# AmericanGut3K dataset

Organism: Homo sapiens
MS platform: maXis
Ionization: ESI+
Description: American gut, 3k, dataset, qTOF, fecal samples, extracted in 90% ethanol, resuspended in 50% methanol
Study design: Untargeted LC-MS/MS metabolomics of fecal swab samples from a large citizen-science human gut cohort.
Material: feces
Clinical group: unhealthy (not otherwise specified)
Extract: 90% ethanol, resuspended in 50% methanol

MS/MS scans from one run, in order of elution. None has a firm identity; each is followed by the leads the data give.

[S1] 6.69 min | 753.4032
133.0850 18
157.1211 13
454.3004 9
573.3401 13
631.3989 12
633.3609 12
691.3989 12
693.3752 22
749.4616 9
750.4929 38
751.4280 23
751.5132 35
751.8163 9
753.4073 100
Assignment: Neutral losses: C6H12O6 to 573.3401.

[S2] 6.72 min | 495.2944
107.0875 7
133.0868 17
177.1111 5 C8H17O4+
227.2005 100 C14H27O2+
228.2035 13
255.2295 22
315.2266 9
373.2723 6
375.2500 16
433.2956 6
435.2309 6
435.2717 26 C23H40NaO6+ (C2H4O2 lost)
436.2786 5
495.2938 80 precursor
Assignment: Best ion formula, uncertain: C25H44NaO8+. This scan alone may not settle the call. Confidence 0.78.

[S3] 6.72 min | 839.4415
133.0844 5
133.0995 5
177.1108 6 C8H17O4+
539.3398 7 C26H51O11+
540.3273 5
597.3818 7 C29H57O12+
599.3547 8 C33H52NaO8+
659.3818 11 C30H59O15+
719.3936 16 C37H60NaO12+
779.4141 15 C39H64NaO14+ (C2H4O2 lost)
780.4148 7
835.4949 6
837.4616 27
839.4413 100 precursor
Assignment: Best ion formula, uncertain: C41H68NaO16+. This scan alone may not settle the call. Confidence 0.79.

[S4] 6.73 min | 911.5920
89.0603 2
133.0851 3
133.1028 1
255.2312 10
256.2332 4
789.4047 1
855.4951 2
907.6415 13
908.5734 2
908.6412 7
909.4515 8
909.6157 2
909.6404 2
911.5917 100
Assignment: Best ion formula, uncertain: C44H88NaO17+.

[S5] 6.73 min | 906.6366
89.0611 4
133.0846 18
145.1033 3
169.0987 3
177.1190 6
255.2323 100 C16H31O2+
256.2357 19
299.2420 3
309.1820 3
423.3320 5
784.4667 4
889.6169 5 C62H81O4+ (NH3 lost)
903.5521 3
906.6336 51 precursor
Assignment: Tentatively Menaquinone-4, CC(C)=CCCC(C)=CCCC(C)=CCCC(C)=CCC1=C(C)C(=O)c2ccccc2C1=O or a related isomer (C31H40O2, [2M+NH4]+). This ion alone may not settle the call. Confidence 0.61.

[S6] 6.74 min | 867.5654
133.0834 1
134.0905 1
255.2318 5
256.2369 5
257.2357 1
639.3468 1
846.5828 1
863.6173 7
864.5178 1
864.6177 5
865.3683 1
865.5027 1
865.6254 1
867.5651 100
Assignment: Best ion formula, uncertain: C42H84NaO16+. This ion alone may not settle the call.

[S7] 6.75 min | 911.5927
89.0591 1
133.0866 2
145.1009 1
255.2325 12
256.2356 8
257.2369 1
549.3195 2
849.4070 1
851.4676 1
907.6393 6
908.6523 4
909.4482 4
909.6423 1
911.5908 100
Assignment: Likely CCCCCCCCCCCCCC(=O)OCCOCCOCCOCCOCCOCCOCCOCCOCCOCCOCCOCCOCCOCCOCCO or a close isomer (C44H88O17, [M+Na]+).

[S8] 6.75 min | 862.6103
89.0580 5
133.0871 7
177.1110 4 C8H17O4+
255.2329 100 C16H31O2+
256.2335 18
639.3517 2
845.5837 6 C42H85O16+ (NH3 lost)
862.6083 71 precursor
Assignment: Likely CCCCCCCCCCCCCC(=O)OCCOCCOCCOCCOCCOCCOCCOCCOCCOCCOCCOCCOCCOCCO or a close isomer (C42H84O16, [M+NH4]+). Confidence 0.77.
Ranked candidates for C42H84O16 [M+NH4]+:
  CCCCCCCCCCCCCC(=O)OCCOCCOCCOCCOCCOCCOCCOCCOCCOCCOCCOCCOCCOCCO 0.77
  other 0.23

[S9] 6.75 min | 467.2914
89.0593 5
109.1011 2 C8H13+
133.0859 9
155.0974 2
177.1149 5
227.2015 38 C14H27O2+
228.2033 8
255.2323 38 C16H31O2+
256.2361 7
315.2174 2
405.2643 2
456.8152 2
465.2753 2
467.2911 100 precursor
Assignment: Tentatively Menaquinone-4, CC(C)=CCCC(C)=CCCC(C)=CCCC(C)=CCC1=C(C)C(=O)c2ccccc2C1=O (C31H40O2, [M+Na]+). This scan alone may not settle the call. Confidence 0.53.
Ranked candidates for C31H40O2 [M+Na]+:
  Menaquinone-4, CC(C)=CCCC(C)=CCCC(C)=CCCC(C)=CCC1=C(C)C(=O)c2ccccc2C1=O 0.53
  other 0.47

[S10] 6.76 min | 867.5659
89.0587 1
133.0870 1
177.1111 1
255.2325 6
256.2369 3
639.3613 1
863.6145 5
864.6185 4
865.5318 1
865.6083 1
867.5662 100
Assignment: Best ion formula, uncertain: C42H84NaO16+. This ion alone may not settle the call.

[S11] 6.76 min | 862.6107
89.0601 4 C4H9O2+
133.0859 5
177.1124 4
255.2329 100 C16H31O2+
256.2362 20
845.5827 3
846.5984 2
862.6089 57 precursor
Assignment: Likely CCCCCCCCCCCCCC(=O)OCCOCCOCCOCCOCCOCCOCCOCCOCCOCCOCCOCCOCCOCCO or a close isomer (C42H84O16, [M+NH4]+). Confidence 0.78.
Ranked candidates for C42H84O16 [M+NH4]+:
  CCCCCCCCCCCCCC(=O)OCCOCCOCCOCCOCCOCCOCCOCCOCCOCCOCCOCCOCCOCCO 0.78
  other 0.22

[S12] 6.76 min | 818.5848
89.0588 7 C4H9O2+
133.0861 10
177.1167 2
255.2328 100 C16H31O2+
256.2352 14
257.2411 3
801.5527 4
802.5551 2
818.5845 48 precursor
Assignment: Likely CCCCCCCCCCCCCC(=O)OCCOCCOCCOCCOCCOCCOCCOCCOCCOCCOCCOCCOCCO or a close isomer (C40H80O15, [M+NH4]+). Confidence 0.78.
Ranked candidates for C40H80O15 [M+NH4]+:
  CCCCCCCCCCCCCC(=O)OCCOCCOCCOCCOCCOCCOCCOCCOCCOCCOCCOCCOCCO 0.78
  other 0.22

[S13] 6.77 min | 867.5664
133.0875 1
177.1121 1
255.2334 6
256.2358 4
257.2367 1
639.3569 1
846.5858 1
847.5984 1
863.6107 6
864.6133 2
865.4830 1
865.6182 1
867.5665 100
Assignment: Best ion formula, uncertain: C42H84NaO16+. This ion alone may not settle the call.

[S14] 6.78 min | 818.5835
89.0579 3
133.0861 7
177.1113 4
255.2325 100 C16H31O2+
256.2364 15
257.2383 2
595.3315 2
801.5602 3
818.5848 46 precursor
Assignment: Likely CCCCCCCCCCCCCC(=O)OCCOCCOCCOCCOCCOCCOCCOCCOCCOCCOCCOCCOCCO or a close isomer (C40H80O15, [M+NH4]+). Confidence 0.78.
Ranked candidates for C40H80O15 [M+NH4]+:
  CCCCCCCCCCCCCC(=O)OCCOCCOCCOCCOCCOCCOCCOCCOCCOCCOCCOCCOCCO 0.78
  other 0.22

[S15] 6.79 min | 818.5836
89.0592 5 C4H9O2+
133.0850 8
177.1132 4
255.2325 100 C16H31O2+
256.2355 16
299.2591 2
801.5532 5 C40H81O15+ (NH3 lost)
802.5676 3
818.5835 86 precursor
Assignment: Likely CCCCCCCCCCCCCC(=O)OCCOCCOCCOCCOCCOCCOCCOCCOCCOCCOCCOCCOCCO or a close isomer (C40H80O15, [M+NH4]+). Confidence 0.78.
Ranked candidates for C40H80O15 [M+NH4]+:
  CCCCCCCCCCCCCC(=O)OCCOCCOCCOCCOCCOCCOCCOCCOCCOCCOCCOCCOCCO 0.78
  other 0.22

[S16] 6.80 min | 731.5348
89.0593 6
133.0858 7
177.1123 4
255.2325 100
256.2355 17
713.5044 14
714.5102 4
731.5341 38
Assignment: Best ion formula, uncertain: C37H77O13+. What was isolated is the M+2 isotope of that ion. Confidence 0.62.

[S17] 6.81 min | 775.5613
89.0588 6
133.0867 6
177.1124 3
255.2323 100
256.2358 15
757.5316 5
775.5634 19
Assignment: Best ion formula, uncertain: C39H81O14+. What was isolated is the M+2 isotope of that ion. Confidence 0.60.

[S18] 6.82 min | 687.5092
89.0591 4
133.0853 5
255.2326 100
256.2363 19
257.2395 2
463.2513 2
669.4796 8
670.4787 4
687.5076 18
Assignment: Best ion formula, uncertain: C35H73O12+. What was isolated is the M+2 isotope of that ion. Confidence 0.66.

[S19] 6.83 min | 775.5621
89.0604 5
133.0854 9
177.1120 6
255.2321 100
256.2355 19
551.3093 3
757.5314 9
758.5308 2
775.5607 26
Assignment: Best ion formula, uncertain: C39H81O14+. What was isolated is the M+2 isotope of that ion. Confidence 0.61.

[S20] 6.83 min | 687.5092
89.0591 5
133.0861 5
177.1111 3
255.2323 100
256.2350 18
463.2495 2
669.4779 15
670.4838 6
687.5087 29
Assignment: Best ion formula, uncertain: C35H73O12+. What was isolated is the M+2 isotope of that ion. Confidence 0.54.

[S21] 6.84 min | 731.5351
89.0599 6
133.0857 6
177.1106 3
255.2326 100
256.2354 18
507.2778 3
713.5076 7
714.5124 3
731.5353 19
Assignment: Best ion formula, uncertain: C37H77O13+. What was isolated is the M+2 isotope of that ion. Confidence 0.75.

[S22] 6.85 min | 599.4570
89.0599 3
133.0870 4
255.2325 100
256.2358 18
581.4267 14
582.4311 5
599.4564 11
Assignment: Best ion formula, uncertain: C31H65O10+. What was isolated is the M+2 isotope of that ion. Confidence 0.56.

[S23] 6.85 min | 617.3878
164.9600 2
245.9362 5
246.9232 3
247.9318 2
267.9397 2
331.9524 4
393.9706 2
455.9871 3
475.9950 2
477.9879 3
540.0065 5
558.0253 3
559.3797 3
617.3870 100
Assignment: Best ion formula, uncertain: C30H58NaO11+. This scan alone may not settle the call.

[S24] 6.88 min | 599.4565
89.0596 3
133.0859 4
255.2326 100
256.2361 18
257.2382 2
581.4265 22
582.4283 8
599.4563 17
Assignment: Best ion formula, uncertain: C31H65O10+. What was isolated is the M+2 isotope of that ion. Confidence 0.68.

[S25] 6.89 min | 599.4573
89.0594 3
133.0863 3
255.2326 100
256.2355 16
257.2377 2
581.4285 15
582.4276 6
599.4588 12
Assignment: Best ion formula, uncertain: C31H65O10+. What was isolated is the M+2 isotope of that ion. Confidence 0.61.

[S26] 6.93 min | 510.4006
255.2323 100 C16H31O2+
256.2365 18
257.2381 3
493.3706 16 C26H53O8+ (NH3 lost)
494.3776 6
510.3988 11 precursor
Assignment: Tentatively CCCCCCCCCCCCCC(=O)OCCOCCOCCOCCOCCOCCO or a related isomer (C26H52O8, [M+NH4]+). Class: Fatty Acyls. Confidence 0.60.
Ranked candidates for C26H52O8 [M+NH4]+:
  CCCCCCCCCCCCCC(=O)OCCOCCOCCOCCOCCOCCO 0.60
  other 0.40

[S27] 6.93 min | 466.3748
133.0868 2
227.2004 3
255.2327 100 C16H31O2+
256.2375 14
449.3475 12 C24H49O7+ (NH3 lost)
450.3529 3
466.3736 3 precursor
Assignment: Tentatively CCCCCCCCCCCCCC(=O)OCCOCCOCCOCCOCCO or a related isomer (C24H48O7, [M+NH4]+). Class: Fatty Acyls. Confidence 0.67.
Ranked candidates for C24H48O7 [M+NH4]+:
  CCCCCCCCCCCCCC(=O)OCCOCCOCCOCCOCCO 0.67
  other 0.33

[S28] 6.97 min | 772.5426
107.0849 4
171.1381 100 C10H19O2+
172.1430 13
177.1169 5
210.1219 4
247.2064 3
383.2851 6
421.2386 3
694.0566 4
711.4260 4
727.4147 5
745.4476 4
769.4421 5
772.5380 34 precursor
Assignment: Tentatively CCCCCCCC(=O)OCCOCCOCCOCCOCCOCCOCCOCCOCCOCCOCCOC(=O)CCCCCCC or a related isomer (C38H74O14, [M+NH4]+). This scan alone may not settle the call. Confidence 0.52.
Ranked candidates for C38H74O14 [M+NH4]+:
  CCCCCCCC(=O)OCCOCCOCCOCCOCCOCCOCCOCCOCCOCCOCCOC(=O)CCCCCCC 0.23
  CCCCCCCCCC(=O)OCCOCCOCCOCCOCCOCCOCCOCCOCCOCCOCCOC(=O)CCCCC 0.19
  CCCCCCCC(=O)OCCOCCOCCOCCOCCOCCOCCOCCOCCOCCOCCOC(=O)C(CC)CCCC 0.11
  CCCCC(CC)C(=O)OCCOCCOCCOCCOCCOCCOCCOCCOCCOCCOCCOC(=O)C(CC)CCCC 0.04
  other 0.43

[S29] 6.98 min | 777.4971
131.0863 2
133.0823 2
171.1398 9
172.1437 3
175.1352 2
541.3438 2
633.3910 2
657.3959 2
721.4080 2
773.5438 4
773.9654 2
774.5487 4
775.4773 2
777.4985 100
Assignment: Best ion formula, uncertain: C38H74NaO14+. This scan alone may not settle the call.
